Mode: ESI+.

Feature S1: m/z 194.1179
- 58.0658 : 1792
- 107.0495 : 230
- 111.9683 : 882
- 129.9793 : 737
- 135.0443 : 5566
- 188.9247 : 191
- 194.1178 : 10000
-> Likely formula C11H16NO2 ([M]+, ion C11H16NO2+). Retention time: 5.2 min.
Structure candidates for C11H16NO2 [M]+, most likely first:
  (4-carboxyphenyl)methyl-trimethylazanium, C[N+](C)(C)Cc1ccc(C(=O)O)cc1 (0.52)
  (3-carboxyphenyl)methyl-trimethylazanium, C[N+](C)(C)Cc1cccc(C(=O)O)c1 (0.06)
  other (0.42)

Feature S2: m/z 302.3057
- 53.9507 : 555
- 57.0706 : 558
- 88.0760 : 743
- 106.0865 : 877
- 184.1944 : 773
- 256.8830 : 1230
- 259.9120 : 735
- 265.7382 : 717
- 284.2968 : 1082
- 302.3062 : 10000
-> Composition C18H40NO2+; not identified further. Retention time: 5.7 min.

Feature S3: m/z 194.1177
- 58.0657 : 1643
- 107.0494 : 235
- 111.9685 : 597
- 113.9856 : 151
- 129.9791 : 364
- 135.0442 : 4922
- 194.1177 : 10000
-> Likely formula C11H16NO2 ([M]+, ion C11H16NO2+). Retention time: 6.7 min.
Structure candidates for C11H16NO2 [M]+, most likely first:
  (4-carboxyphenyl)methyl-trimethylazanium, C[N+](C)(C)Cc1ccc(C(=O)O)cc1 (0.52)
  (3-carboxyphenyl)methyl-trimethylazanium, C[N+](C)(C)Cc1cccc(C(=O)O)c1 (0.06)
  other (0.42)

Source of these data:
Instrument: Q Exactive
Study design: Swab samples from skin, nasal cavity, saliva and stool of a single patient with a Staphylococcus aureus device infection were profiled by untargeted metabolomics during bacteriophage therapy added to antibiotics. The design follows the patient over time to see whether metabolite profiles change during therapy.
Run type: blank
Title: Bacteriophage
MassIVE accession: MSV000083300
